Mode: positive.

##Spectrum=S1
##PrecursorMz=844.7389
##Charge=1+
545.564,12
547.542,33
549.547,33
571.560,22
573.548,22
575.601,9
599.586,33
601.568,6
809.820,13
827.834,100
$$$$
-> Composition C53H98NO6+; not identified further. This scan alone may not settle the call. Much of the strong signal is not assigned to this ion. Observed at 1612 s.

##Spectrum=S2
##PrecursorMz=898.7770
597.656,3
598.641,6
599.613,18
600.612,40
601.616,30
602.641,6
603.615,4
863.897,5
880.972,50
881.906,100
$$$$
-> Composition C57H102NO6+; not identified further. The selected precursor is its M+2 isotope peak. Observed at 1612 s.

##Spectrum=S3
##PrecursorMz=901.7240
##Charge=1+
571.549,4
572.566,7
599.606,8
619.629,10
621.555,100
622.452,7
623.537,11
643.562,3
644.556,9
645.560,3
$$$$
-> Composition C57H98NaO6+; not identified further. This scan alone may not settle the call. Observed at 1613 s.

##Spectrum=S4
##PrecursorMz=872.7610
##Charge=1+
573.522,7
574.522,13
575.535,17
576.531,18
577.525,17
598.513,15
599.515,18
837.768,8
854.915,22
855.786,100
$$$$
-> Composition C55H100NO6+; not identified further. The selected precursor is its M+2 isotope peak. Observed at 1617 s.

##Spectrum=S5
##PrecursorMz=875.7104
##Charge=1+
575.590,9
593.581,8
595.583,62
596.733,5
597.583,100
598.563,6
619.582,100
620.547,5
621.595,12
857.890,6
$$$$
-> Likely formula C55H96O6 ([M+Na]+, ion C55H96NaO6+). Class: Glycerolipids. This scan alone may not settle the call. (p = 0.89). Observed at 1620 s.

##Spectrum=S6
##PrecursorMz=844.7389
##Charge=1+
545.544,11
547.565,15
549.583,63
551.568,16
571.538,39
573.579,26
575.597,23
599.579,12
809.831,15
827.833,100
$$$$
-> Best ion formula, uncertain: C53H98NO6+. Much of the strong signal is not assigned to this ion. Observed at 1621 s.

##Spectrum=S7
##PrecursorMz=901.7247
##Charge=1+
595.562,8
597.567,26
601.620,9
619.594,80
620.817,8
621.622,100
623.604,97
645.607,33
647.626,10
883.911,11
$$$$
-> Composition C57H98NaO6+; not identified further. This scan alone may not settle the call. Observed at 1622 s.

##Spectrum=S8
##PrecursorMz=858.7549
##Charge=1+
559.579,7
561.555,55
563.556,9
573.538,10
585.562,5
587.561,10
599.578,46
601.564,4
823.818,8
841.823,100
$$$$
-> Composition C54H100NO6+; not identified further. This scan alone may not settle the call. Observed at 1624 s.

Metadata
Source: Homo sapiens
Mass spectrometer: LTQ Velos ETD
Material: blood plasma
Clinical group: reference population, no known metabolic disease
Method: LC-MS/MS lipidomics positive mode
Project: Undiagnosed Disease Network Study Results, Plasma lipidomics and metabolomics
